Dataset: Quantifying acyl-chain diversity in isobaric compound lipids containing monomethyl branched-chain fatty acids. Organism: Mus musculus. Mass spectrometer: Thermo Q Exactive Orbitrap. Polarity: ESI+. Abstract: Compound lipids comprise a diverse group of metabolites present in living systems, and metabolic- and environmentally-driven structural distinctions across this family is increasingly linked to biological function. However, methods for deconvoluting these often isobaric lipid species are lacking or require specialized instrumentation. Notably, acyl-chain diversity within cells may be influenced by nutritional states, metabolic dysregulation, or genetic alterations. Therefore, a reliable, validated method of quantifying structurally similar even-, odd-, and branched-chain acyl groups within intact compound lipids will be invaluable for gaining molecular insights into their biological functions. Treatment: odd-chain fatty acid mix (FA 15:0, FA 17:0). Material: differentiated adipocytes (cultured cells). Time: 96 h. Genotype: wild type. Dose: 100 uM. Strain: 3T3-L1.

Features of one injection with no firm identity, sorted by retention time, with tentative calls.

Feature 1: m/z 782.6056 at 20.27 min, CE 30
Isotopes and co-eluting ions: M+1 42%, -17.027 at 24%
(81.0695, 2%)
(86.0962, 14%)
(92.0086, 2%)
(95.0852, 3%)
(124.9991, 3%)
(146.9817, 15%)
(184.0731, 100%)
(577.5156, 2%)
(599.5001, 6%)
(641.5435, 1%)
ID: Best ion formula, uncertain: C45H85NO7P+. (p = 0.77).
Peaks: 599.5001 C39H67O4+ | 184.0731 C5H15NO4P+ | 86.0962 C5H12N+

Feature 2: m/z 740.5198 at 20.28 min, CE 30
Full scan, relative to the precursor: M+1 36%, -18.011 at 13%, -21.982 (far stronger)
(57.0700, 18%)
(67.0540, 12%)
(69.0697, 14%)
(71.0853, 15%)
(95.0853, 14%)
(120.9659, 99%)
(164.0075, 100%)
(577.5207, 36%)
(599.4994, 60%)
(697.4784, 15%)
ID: Ion C39H76NNaO8P+, likely [M+Na]+ of C39H76NO8P; structure open. (p = 0.88).
Peaks: 697.4784 C37H71NaO8P+ (C2H5N lost) | 599.4994 C37H68NaO4+ | 164.0075 C2H8NNaO4P+ | 95.0853 C7H11+ | 71.0853 C5H11+ | 69.0697 C5H9+ | 67.0540 C5H7+ | 57.0700 C4H9+

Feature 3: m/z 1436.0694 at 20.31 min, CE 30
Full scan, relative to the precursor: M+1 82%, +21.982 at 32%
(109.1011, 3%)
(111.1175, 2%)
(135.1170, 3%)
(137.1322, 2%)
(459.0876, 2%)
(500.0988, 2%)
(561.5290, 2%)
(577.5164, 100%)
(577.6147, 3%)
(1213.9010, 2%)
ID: Best ion formula, uncertain: C78H153N2O16P2+. Another ion of the same compound would help confirm this. Some main peaks are unassigned, so the spectrum may be mixed.

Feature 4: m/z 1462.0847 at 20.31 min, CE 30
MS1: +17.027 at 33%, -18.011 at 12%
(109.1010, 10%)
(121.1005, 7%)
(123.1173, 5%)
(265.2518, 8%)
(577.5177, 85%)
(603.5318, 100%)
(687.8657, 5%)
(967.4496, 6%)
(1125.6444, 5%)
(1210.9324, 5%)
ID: Small ions: 121.1005 C9H13+, 109.1010 C8H13+.

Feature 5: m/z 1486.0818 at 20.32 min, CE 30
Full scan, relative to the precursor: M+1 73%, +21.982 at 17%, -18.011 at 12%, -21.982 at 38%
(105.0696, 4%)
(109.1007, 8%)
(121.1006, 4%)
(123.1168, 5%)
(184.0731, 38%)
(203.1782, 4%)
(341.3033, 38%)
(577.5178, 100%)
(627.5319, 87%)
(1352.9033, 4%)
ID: Composition C80H156N2NaO16P2+; not identified further. Another ion of the same compound would help confirm this. Some main peaks are unassigned, so the spectrum may be mixed.

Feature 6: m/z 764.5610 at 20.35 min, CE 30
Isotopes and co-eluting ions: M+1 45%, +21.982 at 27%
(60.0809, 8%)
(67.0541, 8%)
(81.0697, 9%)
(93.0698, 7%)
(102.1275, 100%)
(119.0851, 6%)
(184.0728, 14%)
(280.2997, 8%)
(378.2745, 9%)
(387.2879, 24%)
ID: Small ions: 119.0851 C9H11+, 102.1275 C6H16N+, 93.0698 C7H9+, 81.0697 C6H9+, 67.0541 C5H7+, 60.0809 C3H10N+.

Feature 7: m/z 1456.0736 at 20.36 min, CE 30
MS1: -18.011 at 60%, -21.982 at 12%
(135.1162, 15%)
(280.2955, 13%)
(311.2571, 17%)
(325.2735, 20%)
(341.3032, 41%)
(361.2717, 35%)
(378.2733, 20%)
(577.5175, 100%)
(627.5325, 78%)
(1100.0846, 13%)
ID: Small ions: 135.1162 C10H15+.

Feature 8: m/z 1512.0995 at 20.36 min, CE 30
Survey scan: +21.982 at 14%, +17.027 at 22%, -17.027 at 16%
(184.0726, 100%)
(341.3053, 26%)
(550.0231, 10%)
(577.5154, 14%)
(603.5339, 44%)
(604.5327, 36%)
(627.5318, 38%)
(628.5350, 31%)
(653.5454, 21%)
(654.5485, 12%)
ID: Best ion formula, uncertain: C84H157N2O16P2+. Another ion of the same compound would help confirm this. Some main peaks are unassigned, so the spectrum may be mixed.

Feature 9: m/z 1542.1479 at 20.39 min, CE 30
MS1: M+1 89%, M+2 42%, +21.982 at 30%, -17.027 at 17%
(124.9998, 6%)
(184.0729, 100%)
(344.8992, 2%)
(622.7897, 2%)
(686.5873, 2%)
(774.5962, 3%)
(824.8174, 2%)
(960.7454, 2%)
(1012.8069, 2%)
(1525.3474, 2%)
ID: Probably PC 34:1, C42H82NO8P, as [2M+Na]+. Another ion of the same compound would help confirm this. (p = 0.77)

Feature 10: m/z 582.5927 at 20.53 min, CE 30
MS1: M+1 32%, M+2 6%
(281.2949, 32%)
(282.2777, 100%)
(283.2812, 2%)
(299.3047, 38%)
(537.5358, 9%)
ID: [M+NH4]+ of C36H72N2O2; a weak lead is N-[2-(hexadecanoylamino)ethyl]octadecanamide, CCCCCCCCCCCCCCCCCC(=O)NCCNC(=O)CCCCCCCCCCCCCCC or something close to it. (p = 0.65).
Peaks: 537.5358 C34H69N2O2+ (C2H7N lost) | 299.3047 C18H39N2O+ | 282.2777 C18H36NO+ | 281.2949 C18H37N2+
Possible structures for C36H72N2O2 [M+NH4]+ (probability): 0.65 N-[2-(hexadecanoylamino)ethyl]octadecanamide, CCCCCCCCCCCCCCCCCC(=O)NCCNC(=O)CCCCCCCCCCCCCCC | 0.35 other

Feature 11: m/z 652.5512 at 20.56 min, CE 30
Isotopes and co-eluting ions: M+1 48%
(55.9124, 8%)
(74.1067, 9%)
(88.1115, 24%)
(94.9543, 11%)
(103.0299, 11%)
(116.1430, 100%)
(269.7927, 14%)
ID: Tentative formulas, best first: C39H74NO6+, score 0.54. Small ions: 116.1430 C7H18N+, 88.1115 C5H14N+.

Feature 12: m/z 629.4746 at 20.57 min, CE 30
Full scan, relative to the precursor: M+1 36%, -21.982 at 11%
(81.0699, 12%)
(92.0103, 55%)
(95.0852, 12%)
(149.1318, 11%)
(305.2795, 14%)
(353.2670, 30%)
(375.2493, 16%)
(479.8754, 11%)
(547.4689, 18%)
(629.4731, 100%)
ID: Best ion formula, uncertain: C37H66NaO6+. Another ion of the same compound would help confirm this. (p = 0.54).
Peaks: 629.4731 precursor | 375.2493 C21H36NaO4+ | 353.2670 C21H37O4+ | 149.1318 C11H17+ | 95.0852 C7H11+ | 81.0699 C6H9+

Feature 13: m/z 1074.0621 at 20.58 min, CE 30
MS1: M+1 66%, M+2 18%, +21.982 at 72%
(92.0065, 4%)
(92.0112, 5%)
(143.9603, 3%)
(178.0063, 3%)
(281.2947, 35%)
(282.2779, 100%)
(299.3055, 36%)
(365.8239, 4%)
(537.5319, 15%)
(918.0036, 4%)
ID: Best ion formula, uncertain: C68H137N4O4+. (p = 0.84).
Peaks: 299.3055 C18H39N2O+ | 282.2779 C18H36NO+ | 281.2947 C18H37N2+
Possible structures for C34H68N2O2 [2M+H]+ (probability): 0.30 N-[2-(hexadecanoylamino)ethyl]hexadecanamide, CCCCCCCCCCCCCCCC(=O)NCCNC(=O)CCCCCCCCCCCCCCC | 0.03 2-pentyl-N-[2-(2-pentylundecanoylamino)ethyl]undecanamide, CCCCCCCCCC(CCCCC)C(=O)NCCNC(=O)C(CCCCC)CCCCCCCCC | 0.03 CCCCCCCCCCCCCCCC(=O)NCC(C)CNC(=O)CCCCCCCCCCCCC (in silico) | 0.64 other

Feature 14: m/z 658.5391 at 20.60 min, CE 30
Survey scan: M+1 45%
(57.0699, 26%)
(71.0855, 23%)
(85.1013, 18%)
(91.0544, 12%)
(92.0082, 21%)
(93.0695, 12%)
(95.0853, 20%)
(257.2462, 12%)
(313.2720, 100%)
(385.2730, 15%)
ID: Ion C41H72NO5+, likely [M+NH4]+ of C41H68O5; structure open. Class: Glycerolipids. (p = 0.97).
Peaks: 385.2730 C25H37O3+ | 313.2720 C19H37O3+ | 257.2462 C16H33O2+ | 95.0853 C7H11+ | 93.0695 C7H9+ | 91.0544 C7H7+ | 85.1013 C6H13+ | 71.0855 C5H11+ | 57.0699 C4H9+

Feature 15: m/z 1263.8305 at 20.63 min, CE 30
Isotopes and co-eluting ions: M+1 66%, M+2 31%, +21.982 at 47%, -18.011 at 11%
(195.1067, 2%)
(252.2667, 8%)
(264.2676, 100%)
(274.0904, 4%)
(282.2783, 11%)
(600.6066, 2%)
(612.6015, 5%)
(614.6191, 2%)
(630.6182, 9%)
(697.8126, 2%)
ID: [M+H]+ of C65H118N2O21; a weak lead is GM3 d18:1/24:1, CCCCCCCCC=CCCCCCCCCCCCCCC(=O)NC(COC1OC(CO)C(OC2OC(CO)C(O)C(OC3(C(=O)O)CC(O)C(NC(C)=O)C(C(O)C(O)CO)O3)C2O)C(O)C1O)C(O)C=CCCCCCCCCCCCCC or something close to it. Class: Sphingolipids. (p = 0.51).
Peaks: 282.2783 C18H36NO+ | 264.2676 C18H34N+
Possible structures for C65H118N2O21 [M+H]+ (probability): 0.51 GM3 d18:1/24:1, CCCCCCCCC=CCCCCCCCCCCCCCC(=O)NC(COC1OC(CO)C(OC2OC(CO)C(O)C(OC3(C(=O)O)CC(O)C(NC(C)=O)C(C(O)C(O)CO)O3)C2O)C(O)C1O)C(O)C=CCCCCCCCCCCCCC | 0.49 other

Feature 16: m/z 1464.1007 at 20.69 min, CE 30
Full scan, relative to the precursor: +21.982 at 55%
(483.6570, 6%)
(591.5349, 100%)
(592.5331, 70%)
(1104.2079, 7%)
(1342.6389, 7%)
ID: Best ion formula, uncertain: C80H157N2O16P2+. Another ion of the same compound would help confirm this. Some main peaks are unassigned, so the spectrum may be mixed.

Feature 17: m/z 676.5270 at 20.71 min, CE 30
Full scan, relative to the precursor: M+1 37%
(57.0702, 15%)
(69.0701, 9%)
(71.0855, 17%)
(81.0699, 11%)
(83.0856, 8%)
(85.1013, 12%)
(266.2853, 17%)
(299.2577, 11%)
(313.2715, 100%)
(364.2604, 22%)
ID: Composition C37H75NO7P+; not identified further.

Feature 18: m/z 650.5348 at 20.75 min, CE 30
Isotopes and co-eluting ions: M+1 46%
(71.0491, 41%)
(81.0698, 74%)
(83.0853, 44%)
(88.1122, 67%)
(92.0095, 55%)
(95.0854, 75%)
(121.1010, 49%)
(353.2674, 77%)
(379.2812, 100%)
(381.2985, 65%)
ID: Composition C39H72NO6+; not identified further. Class: Glycerolipids. (p = 0.96).
Peaks: 381.2985 C23H41O4+ | 353.2674 C21H37O4+ | 121.1010 C9H13+ | 95.0854 C7H11+ | 83.0853 C6H11+ | 81.0698 C6H9+ | 71.0491 C4H7O+

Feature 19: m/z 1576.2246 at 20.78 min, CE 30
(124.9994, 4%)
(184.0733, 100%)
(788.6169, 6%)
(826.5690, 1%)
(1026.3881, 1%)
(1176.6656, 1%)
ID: Probably PC 36:1, C44H86NO8P, as [2M+H]+. Another ion of the same compound would help confirm this. (p = 0.90).
Peaks: 184.0733 C5H15NO4P+ | 124.9994 C2H6O4P+

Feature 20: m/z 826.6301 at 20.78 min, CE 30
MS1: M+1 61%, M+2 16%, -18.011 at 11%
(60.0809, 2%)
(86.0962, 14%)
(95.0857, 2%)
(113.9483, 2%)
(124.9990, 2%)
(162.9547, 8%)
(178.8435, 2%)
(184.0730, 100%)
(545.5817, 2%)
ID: Best ion formula, uncertain: C47H89NO8P+. Class: Glycerophospholipids. (p = 0.87).
Peaks: 184.0730 C5H15NO4P+ | 86.0962 C5H12N+

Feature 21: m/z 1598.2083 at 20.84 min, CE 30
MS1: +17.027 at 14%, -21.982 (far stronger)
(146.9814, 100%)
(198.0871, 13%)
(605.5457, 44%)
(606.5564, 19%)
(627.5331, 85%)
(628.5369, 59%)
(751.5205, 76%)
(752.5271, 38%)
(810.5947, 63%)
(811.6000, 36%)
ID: Best ion formula, uncertain: C88H172N2NaO16P2+. Another ion of the same compound would help confirm this. Some main peaks are unassigned, so the spectrum may be mixed.

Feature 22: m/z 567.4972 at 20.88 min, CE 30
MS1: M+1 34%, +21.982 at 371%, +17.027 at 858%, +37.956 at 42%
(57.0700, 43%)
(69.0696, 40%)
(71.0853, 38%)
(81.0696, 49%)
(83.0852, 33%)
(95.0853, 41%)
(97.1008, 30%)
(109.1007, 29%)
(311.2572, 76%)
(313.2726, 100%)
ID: Ion C35H67O5+, likely [M+H]+ of C35H66O5; structure open. (p = 1.00).
Peaks: 313.2726 C19H37O3+ | 311.2572 C19H35O3+ | 109.1007 C8H13+ | 97.1008 C7H13+ | 95.0853 C7H11+ | 83.0852 C6H11+ | 81.0696 C6H9+ | 71.0853 C5H11+ | 69.0696 C5H9+ | 57.0700 C4H9+

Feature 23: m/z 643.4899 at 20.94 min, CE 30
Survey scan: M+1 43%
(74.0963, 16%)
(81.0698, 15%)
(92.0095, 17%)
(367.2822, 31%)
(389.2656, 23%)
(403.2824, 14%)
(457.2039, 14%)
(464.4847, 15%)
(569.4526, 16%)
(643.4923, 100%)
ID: Best ion formula, uncertain: C38H68NaO6+. This scan alone may not settle the call. (p = 0.87).
Peaks: 643.4923 precursor | 569.4526 C35H62NaO4+ (C3H6O2 lost) | 389.2656 C22H38NaO4+ | 81.0698 C6H9+

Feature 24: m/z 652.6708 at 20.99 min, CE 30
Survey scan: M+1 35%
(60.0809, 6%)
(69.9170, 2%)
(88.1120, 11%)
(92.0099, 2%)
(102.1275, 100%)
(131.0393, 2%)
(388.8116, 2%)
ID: Tentative formulas, best first: C41H86N3O2+, score 0.55. Under C41H86N3O2+: fragment formulas: 102.1275 C6H16N+, 88.1120 C5H14N+, 60.0809 C3H10N+.

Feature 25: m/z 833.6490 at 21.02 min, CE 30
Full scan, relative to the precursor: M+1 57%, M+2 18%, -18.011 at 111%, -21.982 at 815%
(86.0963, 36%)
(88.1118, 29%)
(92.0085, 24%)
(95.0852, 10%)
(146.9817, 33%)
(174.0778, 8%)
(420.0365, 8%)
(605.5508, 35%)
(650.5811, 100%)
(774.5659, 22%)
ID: Best ion formula, uncertain: C47H91N2NaO6P+.

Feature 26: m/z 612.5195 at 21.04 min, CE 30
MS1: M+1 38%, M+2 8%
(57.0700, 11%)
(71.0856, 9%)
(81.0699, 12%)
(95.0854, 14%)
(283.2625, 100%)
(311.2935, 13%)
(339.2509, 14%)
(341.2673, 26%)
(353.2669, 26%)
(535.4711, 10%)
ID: Best ion formula, uncertain: C36H70NO6+.
Peaks: 535.4711 C34H63O4+ (C2H7NO2 lost) | 353.2669 C21H37O4+ | 341.2673 C20H37O4+ | 339.2509 C20H35O4+ | 311.2935 C20H39O2+ | 283.2625 C18H35O2+ | 95.0854 C7H11+ | 81.0699 C6H9+ | 71.0856 C5H11+ | 57.0700 C4H9+

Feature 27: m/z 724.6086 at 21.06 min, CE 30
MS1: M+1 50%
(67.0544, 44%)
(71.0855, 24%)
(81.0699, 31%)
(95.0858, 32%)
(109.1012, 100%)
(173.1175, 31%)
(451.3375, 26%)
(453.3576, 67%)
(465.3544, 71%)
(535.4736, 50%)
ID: Best ion formula, uncertain: C43H82NO7+.
Peaks: 453.3576 C27H49O5+ | 173.1175 C9H17O3+ | 109.1012 C8H13+ | 95.0858 C7H11+ | 81.0699 C6H9+ | 71.0855 C5H11+ | 67.0544 C5H7+

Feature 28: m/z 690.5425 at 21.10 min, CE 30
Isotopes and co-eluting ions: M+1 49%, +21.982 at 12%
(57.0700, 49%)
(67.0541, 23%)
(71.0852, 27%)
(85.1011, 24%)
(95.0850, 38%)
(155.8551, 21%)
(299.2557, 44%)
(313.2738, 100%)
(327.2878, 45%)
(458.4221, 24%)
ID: Best ion formula, uncertain: C38H77NO7P+. (p = 0.80).
Peaks: 327.2878 C20H39O3+ | 313.2738 C19H37O3+ | 95.0850 C7H11+ | 85.1011 C6H13+ | 71.0852 C5H11+ | 67.0541 C5H7+ | 57.0700 C4H9+

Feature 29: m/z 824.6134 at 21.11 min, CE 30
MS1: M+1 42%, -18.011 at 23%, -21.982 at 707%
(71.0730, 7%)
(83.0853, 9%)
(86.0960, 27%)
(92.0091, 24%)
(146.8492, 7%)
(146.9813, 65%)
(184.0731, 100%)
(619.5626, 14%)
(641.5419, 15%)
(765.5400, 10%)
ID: Best ion formula, uncertain: C45H88NNaO8P+. Class: Glycerophospholipids. (p = 0.83).
Peaks: 765.5400 C42H79NaO8P+ (C3H9N lost) | 146.9813 C2H5NaO4P+ | 86.0960 C5H12N+ | 83.0853 C6H11+

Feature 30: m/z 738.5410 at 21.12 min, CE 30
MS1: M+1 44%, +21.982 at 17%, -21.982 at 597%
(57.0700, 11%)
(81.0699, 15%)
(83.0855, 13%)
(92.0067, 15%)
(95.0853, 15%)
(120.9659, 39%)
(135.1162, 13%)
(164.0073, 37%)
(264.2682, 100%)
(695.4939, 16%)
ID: Best ion formula, uncertain: C40H78NNaO7P+.
Peaks: 264.2682 C18H34N+ | 164.0073 C2H8NNaO4P+ | 135.1162 C10H15+ | 95.0853 C7H11+ | 83.0855 C6H11+ | 81.0699 C6H9+ | 57.0700 C4H9+

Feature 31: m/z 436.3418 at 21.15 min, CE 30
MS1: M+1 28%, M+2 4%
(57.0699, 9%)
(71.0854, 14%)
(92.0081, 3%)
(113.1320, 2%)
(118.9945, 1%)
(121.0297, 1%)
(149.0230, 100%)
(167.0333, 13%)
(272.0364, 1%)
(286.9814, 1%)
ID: Ion C26H46NO4+, likely [M+NH4]+ of C26H42O4; structure open. Class: Benzene and substituted derivatives. (p = 0.93).
Peaks: 167.0333 C8H7O4+ | 149.0230 C8H5O3+ | 71.0854 C5H11+ | 57.0699 C4H9+
Possible structures for C26H42O4 [M+NH4]+ (probability): 0.11 Dinonyl phthalate, CCCCCCCCCOC(=O)c1ccccc1C(=O)OCCCCCCCCC | 0.05 Octyl decyl phthalate, CCCCCCCCCCOC(=O)c1ccccc1C(=O)OCCCCCCCC | 0.04 1-O-heptyl 2-O-undecyl benzene-1,2-dicarboxylate, CCCCCCCCCCCOC(=O)c1ccccc1C(=O)OCCCCCCC | 0.03 bis(2-ethylheptyl) benzene-1,2-dicarboxylate, CCCCCC(CC)COC(=O)c1ccccc1C(=O)OCC(CC)CCCCC | 0.77 other

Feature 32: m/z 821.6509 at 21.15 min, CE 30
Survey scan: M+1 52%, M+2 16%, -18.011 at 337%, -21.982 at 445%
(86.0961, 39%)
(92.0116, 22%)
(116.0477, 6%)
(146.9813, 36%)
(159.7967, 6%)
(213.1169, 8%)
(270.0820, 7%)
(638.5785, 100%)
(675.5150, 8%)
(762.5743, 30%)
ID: Ion C46H91N2NaO6P+, likely [M+Na]+ of C46H91N2O6P; structure open. (p = 0.86).
Peaks: 762.5743 C43H82NNaO6P+ (C3H9N lost) | 146.9813 C2H5NaO4P+ | 116.0477 C6H7NNa+ | 86.0961 C5H12N+

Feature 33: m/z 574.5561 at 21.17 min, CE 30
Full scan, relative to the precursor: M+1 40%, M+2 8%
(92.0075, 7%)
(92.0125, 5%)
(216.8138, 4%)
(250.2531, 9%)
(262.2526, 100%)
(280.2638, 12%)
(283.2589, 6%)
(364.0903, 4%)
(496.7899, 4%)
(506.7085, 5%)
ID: Tentative formulas, best first: C38H72NO2+, score 0.91. Under C38H72NO2+: fragments: 280.2638 C18H34NO+, 262.2526 C18H32N+, 250.2531 C17H32N+.

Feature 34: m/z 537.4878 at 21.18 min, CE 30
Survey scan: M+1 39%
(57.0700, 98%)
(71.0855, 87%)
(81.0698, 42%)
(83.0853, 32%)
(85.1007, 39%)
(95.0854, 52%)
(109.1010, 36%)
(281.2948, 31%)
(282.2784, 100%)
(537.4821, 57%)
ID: Small ions: 109.1010 C8H13+, 95.0854 C7H11+, 85.1007 C6H13+, 83.0853 C6H11+, 81.0698 C6H9+, 71.0855 C5H11+, 57.0700 C4H9+.
